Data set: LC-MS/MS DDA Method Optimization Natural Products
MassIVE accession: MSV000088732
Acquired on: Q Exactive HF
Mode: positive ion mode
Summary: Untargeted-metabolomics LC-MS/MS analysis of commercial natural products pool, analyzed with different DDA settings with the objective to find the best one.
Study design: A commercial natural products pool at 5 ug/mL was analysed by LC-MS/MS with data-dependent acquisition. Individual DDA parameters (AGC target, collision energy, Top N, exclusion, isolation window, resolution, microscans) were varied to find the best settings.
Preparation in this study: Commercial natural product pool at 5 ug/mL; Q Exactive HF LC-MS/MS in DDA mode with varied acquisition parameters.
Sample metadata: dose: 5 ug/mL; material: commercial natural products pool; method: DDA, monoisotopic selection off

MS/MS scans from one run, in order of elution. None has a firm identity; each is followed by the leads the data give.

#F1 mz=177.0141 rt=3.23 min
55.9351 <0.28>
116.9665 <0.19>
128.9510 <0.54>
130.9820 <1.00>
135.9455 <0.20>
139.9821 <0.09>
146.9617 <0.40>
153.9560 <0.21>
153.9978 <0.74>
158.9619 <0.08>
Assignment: Reads as inorganic or metal-containing ion.

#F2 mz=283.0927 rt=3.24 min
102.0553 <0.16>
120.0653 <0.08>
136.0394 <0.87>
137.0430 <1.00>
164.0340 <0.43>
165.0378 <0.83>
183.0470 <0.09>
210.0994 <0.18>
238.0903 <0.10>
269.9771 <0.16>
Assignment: The ion is C12H15N2O6+. This scan alone may not settle the call.

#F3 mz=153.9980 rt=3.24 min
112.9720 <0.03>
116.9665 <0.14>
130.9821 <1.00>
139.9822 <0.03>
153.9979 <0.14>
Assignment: Reads as inorganic or metal-containing ion.

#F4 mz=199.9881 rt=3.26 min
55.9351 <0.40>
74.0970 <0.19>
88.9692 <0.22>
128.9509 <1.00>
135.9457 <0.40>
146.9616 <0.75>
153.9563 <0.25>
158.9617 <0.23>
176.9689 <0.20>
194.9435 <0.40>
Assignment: Reads as inorganic or metal-containing ion.

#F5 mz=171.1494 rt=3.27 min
55.0550 <0.10> C4H7+ (C5H12N2O lost)
72.0451 <0.83> C3H6NO+ (C6H13N lost)
83.0862 <0.26> C6H11+ (C3H8N2O lost)
89.0715 <1.00> C3H9N2O+ (C6H10 lost)
89.9402 <0.10>
100.1127 <0.12> C6H14N+ (C3H5NO lost)
107.9508 <0.09>
130.9668 <0.15>
148.9772 <0.48>
171.1494 <0.85> C9H19N2O+ precursor
Assignment: C9H19N2O+; most likely C9H18N2O as [M+H]+. No structure assigned.
Structure candidates for C9H18N2O [M+H]+, most likely first: 3-Cyclohexyl-1,1-dimethylurea, CN(C)C(=O)NC1CCCCC1 (0.49) | other (0.51)

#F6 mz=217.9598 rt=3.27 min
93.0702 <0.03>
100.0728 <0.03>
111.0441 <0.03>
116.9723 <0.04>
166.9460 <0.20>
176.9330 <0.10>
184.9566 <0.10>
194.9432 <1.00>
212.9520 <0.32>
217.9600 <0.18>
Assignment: Reads as inorganic or metal-containing ion.

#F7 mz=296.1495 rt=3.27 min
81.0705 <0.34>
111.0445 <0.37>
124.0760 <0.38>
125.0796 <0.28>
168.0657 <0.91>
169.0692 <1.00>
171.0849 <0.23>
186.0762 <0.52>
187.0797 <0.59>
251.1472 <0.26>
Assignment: Tentative composition C15H22NO5+.

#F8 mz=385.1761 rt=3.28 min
52.0682 <0.05>
98.0607 <0.09> C5H8NO+
126.0912 <0.16> C7H12NO+
163.0183 <0.07>
168.1021 <1.00> C9H14NO2+
170.0603 <0.15> C11H8NO+
226.9288 <0.06>
288.8643 <0.05>
379.9921 <0.06>
385.1745 <0.22> C21H25N2O5+ precursor
Assignment: C21H25N2O5+; most likely C21H24N2O5 as [M+H]+. No structure assigned.

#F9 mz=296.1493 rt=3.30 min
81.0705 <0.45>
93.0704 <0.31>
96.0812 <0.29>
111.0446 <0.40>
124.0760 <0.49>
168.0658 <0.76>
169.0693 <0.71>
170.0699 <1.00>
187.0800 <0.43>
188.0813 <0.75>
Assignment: C15H22NO5+; most likely C15H21NO5 as [M+H]+. No structure assigned. Much of the strong signal is not assigned to this ion.

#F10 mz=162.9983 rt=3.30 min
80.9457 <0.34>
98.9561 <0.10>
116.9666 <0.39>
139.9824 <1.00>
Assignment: Reads as inorganic or metal-containing ion.

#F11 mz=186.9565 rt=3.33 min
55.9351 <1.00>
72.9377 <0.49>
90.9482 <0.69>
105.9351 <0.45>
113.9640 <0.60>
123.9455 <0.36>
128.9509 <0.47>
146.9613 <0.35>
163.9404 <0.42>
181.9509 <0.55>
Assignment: Reads as inorganic or metal-containing ion.

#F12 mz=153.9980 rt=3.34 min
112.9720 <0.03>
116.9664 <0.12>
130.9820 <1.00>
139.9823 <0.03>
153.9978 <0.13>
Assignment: Reads as inorganic or metal-containing ion.

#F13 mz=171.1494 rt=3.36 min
72.0450 <0.87> C3H6NO+ (C6H13N lost)
83.0861 <0.30> C6H11+ (C3H8N2O lost)
89.0714 <0.95> C3H9N2O+ (C6H10 lost)
89.9403 <0.16>
100.1126 <0.12> C6H14N+ (C3H5NO lost)
107.9507 <0.13>
130.9664 <0.17>
142.1461 <0.12>
148.9771 <0.55>
171.1493 <1.00> C9H19N2O+ precursor
Assignment: [M+H]+ of C9H18N2O; a weak lead is 3-Cyclohexyl-1,1-dimethylurea, CN(C)C(=O)NC1CCCCC1 or something close to it.
Structure candidates for C9H18N2O [M+H]+, most likely first: 3-Cyclohexyl-1,1-dimethylurea, CN(C)C(=O)NC1CCCCC1 (0.47) | other (0.53)

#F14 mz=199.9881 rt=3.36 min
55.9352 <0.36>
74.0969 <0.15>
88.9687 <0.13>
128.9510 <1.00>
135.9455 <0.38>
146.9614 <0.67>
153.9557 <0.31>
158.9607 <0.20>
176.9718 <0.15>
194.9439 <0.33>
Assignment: Reads as inorganic or metal-containing ion.

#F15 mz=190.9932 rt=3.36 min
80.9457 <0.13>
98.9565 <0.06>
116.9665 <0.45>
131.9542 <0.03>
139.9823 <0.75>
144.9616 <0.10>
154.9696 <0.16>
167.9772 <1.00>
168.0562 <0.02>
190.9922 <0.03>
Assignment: Reads as inorganic or metal-containing ion.

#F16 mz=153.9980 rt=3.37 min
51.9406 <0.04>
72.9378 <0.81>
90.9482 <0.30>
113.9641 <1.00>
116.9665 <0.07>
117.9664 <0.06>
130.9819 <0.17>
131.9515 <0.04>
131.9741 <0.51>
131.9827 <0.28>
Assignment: Reads as inorganic or metal-containing ion.

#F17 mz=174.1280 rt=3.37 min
58.8905 <0.02>
112.9231 <0.02>
118.0656 <0.05> C8H8N+ (C4H8 lost)
131.0734 <0.02>
132.0812 <0.25> C9H10N+ (C3H6 lost)
145.0882 <0.05> C10H11N+•
148.9763 <0.03>
158.0968 <0.03> C11H12N+ (CH4 lost)
159.1041 <0.06> C11H13N+•
174.1279 <1.00> C12H16N+ precursor
Assignment: [M+H]+ of C12H15N; probably 2,2,4-Trimethyl-1,2-dihydroquinoline, CC1=CC(C)(C)Nc2ccccc21 or a near isomer.
Structure candidates for C12H15N [M+H]+, most likely first: 2,2,4-Trimethyl-1,2-dihydroquinoline, CC1=CC(C)(C)Nc2ccccc21 (0.42) | other (0.58)

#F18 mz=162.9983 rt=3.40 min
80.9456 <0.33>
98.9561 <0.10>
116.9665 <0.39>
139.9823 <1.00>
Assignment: Reads as inorganic or metal-containing ion.

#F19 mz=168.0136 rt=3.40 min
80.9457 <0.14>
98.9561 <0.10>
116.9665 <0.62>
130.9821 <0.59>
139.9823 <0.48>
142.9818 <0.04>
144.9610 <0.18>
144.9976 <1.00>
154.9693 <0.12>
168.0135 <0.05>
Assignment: Reads as inorganic or metal-containing ion.

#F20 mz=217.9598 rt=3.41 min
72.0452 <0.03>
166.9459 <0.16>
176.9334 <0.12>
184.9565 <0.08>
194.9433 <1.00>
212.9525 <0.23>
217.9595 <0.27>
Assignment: Reads as inorganic or metal-containing ion.

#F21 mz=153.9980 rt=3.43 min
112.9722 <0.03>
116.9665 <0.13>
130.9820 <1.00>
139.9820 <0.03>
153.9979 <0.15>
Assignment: Reads as inorganic or metal-containing ion.

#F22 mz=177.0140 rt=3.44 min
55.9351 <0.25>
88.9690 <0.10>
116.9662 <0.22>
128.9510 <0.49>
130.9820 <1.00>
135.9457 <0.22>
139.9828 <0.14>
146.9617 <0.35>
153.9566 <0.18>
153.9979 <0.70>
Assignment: Reads as inorganic or metal-containing ion.

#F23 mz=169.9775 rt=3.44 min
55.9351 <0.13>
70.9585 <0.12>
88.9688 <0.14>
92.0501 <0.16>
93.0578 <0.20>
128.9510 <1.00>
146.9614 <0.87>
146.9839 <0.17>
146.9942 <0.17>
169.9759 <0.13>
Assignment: Reads as inorganic or metal-containing ion.

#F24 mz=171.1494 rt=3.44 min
72.0450 <0.87> C3H6NO+ (C6H13N lost)
83.0861 <0.24> C6H11+ (C3H8N2O lost)
89.0715 <1.00> C3H9N2O+ (C6H10 lost)
89.9404 <0.14>
100.1126 <0.15> C6H14N+ (C3H5NO lost)
107.9510 <0.13>
130.9667 <0.19>
142.1464 <0.10>
148.9772 <0.53>
171.1493 <0.92> C9H19N2O+ precursor
Assignment: C9H19N2O+; most likely C9H18N2O as [M+H]+. No structure assigned.
Structure candidates for C9H18N2O [M+H]+, most likely first: 3-Cyclohexyl-1,1-dimethylurea, CN(C)C(=O)NC1CCCCC1 (0.49) | other (0.51)

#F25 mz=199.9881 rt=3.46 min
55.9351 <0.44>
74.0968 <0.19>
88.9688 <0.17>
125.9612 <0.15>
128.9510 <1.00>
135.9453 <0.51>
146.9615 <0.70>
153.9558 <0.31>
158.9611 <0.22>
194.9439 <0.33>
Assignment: Reads as inorganic or metal-containing ion.

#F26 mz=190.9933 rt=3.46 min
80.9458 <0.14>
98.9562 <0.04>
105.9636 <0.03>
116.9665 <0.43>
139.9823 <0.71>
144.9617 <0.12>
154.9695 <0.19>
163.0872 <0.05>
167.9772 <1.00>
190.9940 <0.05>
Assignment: Reads as inorganic or metal-containing ion.

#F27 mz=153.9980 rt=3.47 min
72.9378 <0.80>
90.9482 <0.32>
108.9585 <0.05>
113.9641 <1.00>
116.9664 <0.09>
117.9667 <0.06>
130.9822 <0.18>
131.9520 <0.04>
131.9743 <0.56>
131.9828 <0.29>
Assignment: Reads as inorganic or metal-containing ion.

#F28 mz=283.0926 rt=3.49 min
60.0451 <0.05> C2H6NO+
102.0554 <0.13> C4H8NO2+ (C8H7NO4 lost)
120.0659 <0.14> C4H10NO3+ (C8H5NO3 lost)
136.0394 <1.00> C7H6NO2+ (C5H9NO4 lost)
154.0499 <0.11> C7H8NO3+ (C5H7NO3 lost)
164.0342 <0.72> C8H6NO3+ (C4H9NO3 lost)
182.0453 <0.07> C8H8NO4+ (C4H7NO2 lost)
218.1518 <0.07>
237.0871 <0.04> C11H13N2O4+ (CH2O2 lost)
268.9781 <0.10>
Assignment: [M+H]+ of C12H14N2O6; a weak lead is N-(3-formamido-2-hydroxybenzoyl)-l-threonine, CC(O)C(NC(=O)c1cccc(NC=O)c1O)C(=O)O or something close to it.
Structure candidates for C12H14N2O6 [M+H]+, most likely first: N-(3-formamido-2-hydroxybenzoyl)-l-threonine, CC(O)C(NC(=O)c1cccc(NC=O)c1O)C(=O)O (0.36) | COC(=O)C(CO)NC(=O)c1cccc(NC=O)c1O (0.05) | CC(OC(=O)c1cccc(NC=O)c1O)C(N)C(=O)O (in silico) (0.04) | other (0.55)

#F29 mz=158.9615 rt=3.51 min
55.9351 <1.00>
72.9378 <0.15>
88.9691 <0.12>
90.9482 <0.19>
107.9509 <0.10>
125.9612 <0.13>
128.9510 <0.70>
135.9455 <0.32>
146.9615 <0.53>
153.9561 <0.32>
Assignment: Reads as inorganic or metal-containing ion.

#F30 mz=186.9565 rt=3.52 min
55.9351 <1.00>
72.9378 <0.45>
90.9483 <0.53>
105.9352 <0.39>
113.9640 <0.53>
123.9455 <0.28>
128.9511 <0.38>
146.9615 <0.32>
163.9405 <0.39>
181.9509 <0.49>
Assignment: Reads as inorganic or metal-containing ion.
